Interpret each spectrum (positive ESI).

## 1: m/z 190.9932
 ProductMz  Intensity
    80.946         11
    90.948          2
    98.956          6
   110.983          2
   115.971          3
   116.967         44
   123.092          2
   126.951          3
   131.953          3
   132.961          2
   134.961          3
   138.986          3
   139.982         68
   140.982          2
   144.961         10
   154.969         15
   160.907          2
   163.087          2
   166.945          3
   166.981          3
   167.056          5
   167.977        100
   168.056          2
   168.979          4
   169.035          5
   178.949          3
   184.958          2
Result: Likely inorganic or metal-containing ion. Estimated probability 0.80. Eluted at 162 s.

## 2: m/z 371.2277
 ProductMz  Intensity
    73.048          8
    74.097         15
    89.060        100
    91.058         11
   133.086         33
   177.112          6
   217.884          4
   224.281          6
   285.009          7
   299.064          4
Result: Likely Octaethylene glycol, OCCOCCOCCOCCOCCOCCOCCOCCO (C16H34O9, [M+H]+). Estimated probability 0.76. Eluted at 166 s.
Ranked candidates for C16H34O9 [M+H]+: Octaethylene glycol, OCCOCCOCCOCCOCCOCCOCCOCCO (0.76) | not listed (0.24)
Peak assignments: m/z 177.112 C8H17O4+ from *CCOCCOCCOCCO | m/z 133.086 C6H13O3+ from *CCOCCOCCO | m/z 89.060 C4H9O2+ from *CCOCCO

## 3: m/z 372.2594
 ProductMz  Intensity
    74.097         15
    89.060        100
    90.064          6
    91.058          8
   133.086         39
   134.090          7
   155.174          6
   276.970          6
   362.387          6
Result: Tentative composition C16H38NO8+. Estimated probability 0.51. Eluted at 169 s.
Peak assignments: m/z 133.086 C6H13O3+ | m/z 89.060 C4H9O2+

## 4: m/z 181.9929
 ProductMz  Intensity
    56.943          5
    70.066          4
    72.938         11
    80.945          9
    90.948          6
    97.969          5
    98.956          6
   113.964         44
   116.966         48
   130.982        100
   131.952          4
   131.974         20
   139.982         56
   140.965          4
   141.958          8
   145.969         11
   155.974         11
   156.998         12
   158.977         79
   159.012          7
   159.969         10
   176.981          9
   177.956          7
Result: Likely inorganic or metal-containing ion. Estimated probability 0.80. Eluted at 173 s.

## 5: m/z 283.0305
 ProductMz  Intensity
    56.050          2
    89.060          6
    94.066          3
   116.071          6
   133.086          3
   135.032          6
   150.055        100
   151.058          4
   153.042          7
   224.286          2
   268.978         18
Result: No confident match or formula. Eluted at 174 s.

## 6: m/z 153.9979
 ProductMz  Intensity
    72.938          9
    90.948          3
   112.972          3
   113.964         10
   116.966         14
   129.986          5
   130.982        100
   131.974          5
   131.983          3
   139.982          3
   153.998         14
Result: Likely inorganic or metal-containing ion. Estimated probability 0.80. Eluted at 175 s.

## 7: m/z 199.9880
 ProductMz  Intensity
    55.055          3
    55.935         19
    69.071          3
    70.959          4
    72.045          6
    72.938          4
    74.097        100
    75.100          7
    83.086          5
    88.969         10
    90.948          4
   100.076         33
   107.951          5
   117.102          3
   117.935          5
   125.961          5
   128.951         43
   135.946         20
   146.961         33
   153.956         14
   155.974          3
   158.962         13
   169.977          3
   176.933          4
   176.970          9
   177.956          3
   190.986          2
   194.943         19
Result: Likely inorganic or metal-containing ion. Estimated probability 0.80. Eluted at 175 s.

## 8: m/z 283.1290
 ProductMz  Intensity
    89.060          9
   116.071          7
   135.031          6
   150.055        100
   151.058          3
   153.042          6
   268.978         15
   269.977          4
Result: Tentative composition C13H19N2O5+. Estimated probability 0.60. Eluted at 175 s.
Peak assignments: m/z 150.055 C8H8NO2+ loss of C5H11NO3 | m/z 116.071 C5H10NO2+ loss of C8H9NO3 | m/z 89.060 C4H9O2+ loss of C9H10N2O3

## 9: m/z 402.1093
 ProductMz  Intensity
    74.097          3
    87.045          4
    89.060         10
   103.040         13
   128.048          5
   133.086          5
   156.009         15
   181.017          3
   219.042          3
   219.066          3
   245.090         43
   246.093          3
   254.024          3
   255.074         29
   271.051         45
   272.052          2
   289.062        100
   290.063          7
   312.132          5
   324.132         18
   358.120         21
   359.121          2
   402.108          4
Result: Tentative composition C17H21N3NaO5S+. Class: Carboxylic acids and derivatives. Estimated probability 0.82. Eluted at 178 s.
Peak assignments: m/z 402.108 C17H21N3NaO5S+ precursor | m/z 358.120 C16H21N3NaO3S+ loss of CO2 | m/z 324.132 C16H19N3NaO3+ loss of CH2O2S | m/z 312.132 C15H19N3NaO3+ loss of C2H2O2S | m/z 289.062 C12H14N2NaO3S+ loss of C5H7NO2 | m/z 271.051 C12H12N2NaO2S+ loss of C5H9NO3 | m/z 255.074 C12H12N2NaO3+ loss of C5H9NO2S | m/z 245.090 C11H14N2NaO3+ loss of C6H7NO2S | m/z 128.048 C7H7NNa+ | m/z 103.040 C4H7O3+ | m/z 87.045 C4H7O2+

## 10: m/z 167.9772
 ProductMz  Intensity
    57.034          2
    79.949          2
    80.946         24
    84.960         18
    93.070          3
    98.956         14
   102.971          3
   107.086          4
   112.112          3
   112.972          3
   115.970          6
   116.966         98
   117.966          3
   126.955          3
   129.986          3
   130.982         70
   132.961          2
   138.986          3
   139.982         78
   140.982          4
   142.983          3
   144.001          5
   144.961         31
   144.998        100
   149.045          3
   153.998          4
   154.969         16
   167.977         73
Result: Likely inorganic or metal-containing ion. Estimated probability 0.80. Eluted at 179 s.

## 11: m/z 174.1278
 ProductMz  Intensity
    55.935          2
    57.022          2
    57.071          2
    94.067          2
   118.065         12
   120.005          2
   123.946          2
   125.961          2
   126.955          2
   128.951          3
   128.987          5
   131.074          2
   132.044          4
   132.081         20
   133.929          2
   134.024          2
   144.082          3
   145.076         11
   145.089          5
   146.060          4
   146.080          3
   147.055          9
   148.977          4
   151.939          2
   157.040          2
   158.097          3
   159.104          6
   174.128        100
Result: Tentatively 2,2,4-Trimethyl-1,2-dihydroquinoline, CC1=CC(C)(C)Nc2ccccc21 (C12H15N, [M+H]+). Eluted at 179 s.

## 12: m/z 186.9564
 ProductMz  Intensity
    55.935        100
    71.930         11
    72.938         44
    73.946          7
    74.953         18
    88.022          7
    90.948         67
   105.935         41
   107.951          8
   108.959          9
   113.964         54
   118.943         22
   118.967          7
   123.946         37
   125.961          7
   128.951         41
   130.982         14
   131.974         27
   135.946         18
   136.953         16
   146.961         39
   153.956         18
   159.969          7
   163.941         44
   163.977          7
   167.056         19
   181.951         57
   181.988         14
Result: Likely inorganic or metal-containing ion. Estimated probability 0.80. Eluted at 180 s.

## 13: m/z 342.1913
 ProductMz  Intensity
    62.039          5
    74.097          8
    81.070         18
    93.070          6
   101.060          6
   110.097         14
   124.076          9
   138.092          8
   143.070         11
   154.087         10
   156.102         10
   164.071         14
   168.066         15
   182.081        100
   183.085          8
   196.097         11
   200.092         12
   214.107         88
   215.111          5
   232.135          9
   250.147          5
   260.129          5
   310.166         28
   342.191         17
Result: Tentatively COC(=O)C1(C(O)C2C=CCCC2)N(C)C(=O)C(CCO)C1(C)O or a related isomer (C17H27NO6, [M+H]+). Estimated probability 0.51. Eluted at 181 s.
Ranked candidates for C17H27NO6 [M+H]+: COC(=O)C1(C(O)C2C=CCCC2)N(C)C(=O)C(CCO)C1(C)O (0.26) | not listed (0.74)
Peak assignments: m/z 342.191 C17H28NO6+ precursor | m/z 310.166 C16H24NO5+ loss of CH4O | m/z 260.129 C15H18NO3+ loss of C2H10O3 | m/z 214.107 C10H16NO4+ loss of C7H12O2 | m/z 200.092 C9H14NO4+ loss of C8H14O2 | m/z 196.097 C10H14NO3+ loss of C7H14O3 | m/z 182.081 C9H12NO3+ loss of C8H16O3 | m/z 168.066 C8H10NO3+ loss of C9H18O3 | m/z 164.071 C9H10NO2+ loss of C8H18O4 | m/z 156.102 C8H14NO2+ loss of C9H14O4 | m/z 154.087 C8H12NO2+ loss of C9H16O4 | m/z 143.070 C7H11O3+ loss of C10H17NO3 | m/z 138.092 C8H12NO+ | m/z 124.076 C7H10NO+ | m/z 110.097 C7H12N+ | m/z 101.060 C5H9O2+ | m/z 93.070 C7H9+ | m/z 81.070 C6H9+ | m/z 74.097 C4H12N+

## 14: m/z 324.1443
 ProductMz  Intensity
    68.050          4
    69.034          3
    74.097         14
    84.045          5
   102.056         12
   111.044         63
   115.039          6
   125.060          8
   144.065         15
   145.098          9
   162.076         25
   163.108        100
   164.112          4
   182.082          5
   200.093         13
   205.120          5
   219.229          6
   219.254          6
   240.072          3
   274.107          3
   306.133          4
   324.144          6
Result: Tentative composition C16H22NO6+. Estimated probability 0.70. Eluted at 181 s.
Peak assignments: m/z 324.144 C16H22NO6+ precursor | m/z 200.093 C9H14NO4+ loss of C7H8O2 | m/z 182.082 C9H12NO3+ loss of C7H10O3 | m/z 162.076 C6H12NO4+ loss of C10H10O2 | m/z 144.065 C6H10NO3+ loss of C10H12O3 | m/z 125.060 C7H9O2+ loss of C9H13NO4 | m/z 115.039 C5H7O3+ | m/z 111.044 C6H7O2+ | m/z 102.056 C4H8NO2+ | m/z 84.045 C4H6NO+ | m/z 74.097 C4H12N+

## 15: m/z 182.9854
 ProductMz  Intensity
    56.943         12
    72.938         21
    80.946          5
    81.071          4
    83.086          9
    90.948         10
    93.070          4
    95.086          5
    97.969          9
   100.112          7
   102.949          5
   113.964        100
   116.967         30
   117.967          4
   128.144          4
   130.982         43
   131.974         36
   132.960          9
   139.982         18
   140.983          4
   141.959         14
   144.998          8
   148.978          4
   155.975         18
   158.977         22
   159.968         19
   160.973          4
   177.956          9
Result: Likely inorganic or metal-containing ion. Estimated probability 0.65. Eluted at 183 s.

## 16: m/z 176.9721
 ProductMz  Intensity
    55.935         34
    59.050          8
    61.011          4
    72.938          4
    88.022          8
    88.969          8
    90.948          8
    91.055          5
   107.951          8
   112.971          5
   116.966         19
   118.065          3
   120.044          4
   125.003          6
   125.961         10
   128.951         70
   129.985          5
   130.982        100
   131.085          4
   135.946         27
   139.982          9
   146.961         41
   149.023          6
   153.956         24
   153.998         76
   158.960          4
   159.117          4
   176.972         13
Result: Likely inorganic or metal-containing ion. Estimated probability 0.80. Eluted at 183 s.

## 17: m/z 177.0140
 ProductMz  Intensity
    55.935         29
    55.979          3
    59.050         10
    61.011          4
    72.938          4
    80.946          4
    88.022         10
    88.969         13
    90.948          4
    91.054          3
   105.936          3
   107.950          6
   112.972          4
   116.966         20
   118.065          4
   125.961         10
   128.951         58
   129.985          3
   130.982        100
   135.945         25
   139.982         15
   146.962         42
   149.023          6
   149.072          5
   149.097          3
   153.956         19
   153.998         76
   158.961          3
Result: Likely inorganic or metal-containing ion. Estimated probability 0.80. Eluted at 184 s.

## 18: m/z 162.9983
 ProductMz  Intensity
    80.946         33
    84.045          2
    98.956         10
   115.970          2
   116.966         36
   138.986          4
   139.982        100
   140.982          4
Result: Likely inorganic or metal-containing ion. Estimated probability 0.80. Eluted at 185 s.

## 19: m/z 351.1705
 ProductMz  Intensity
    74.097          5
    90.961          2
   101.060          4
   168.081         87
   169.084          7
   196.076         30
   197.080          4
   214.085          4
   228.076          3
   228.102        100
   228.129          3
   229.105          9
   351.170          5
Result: Ion C21H23N2O3+, likely [M+H]+ of C21H22N2O3; structure open. Estimated probability 0.90. Eluted at 185 s.
Peak assignments: m/z 351.170 C21H23N2O3+ precursor | m/z 228.102 C14H14NO2+ loss of C7H9NO | m/z 196.076 C13H10NO+ loss of C8H13NO2 | m/z 168.081 C12H10N+ loss of C9H13NO3 | m/z 101.060 C5H9O2+ | m/z 74.097 C4H12N+

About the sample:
Acquired on: Q Exactive HF
Preparation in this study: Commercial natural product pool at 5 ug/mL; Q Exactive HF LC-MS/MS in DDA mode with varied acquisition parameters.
Sample: material: commercial natural products pool; method: DDA, isolation window setting 2; dose: 5 ug/mL
Project: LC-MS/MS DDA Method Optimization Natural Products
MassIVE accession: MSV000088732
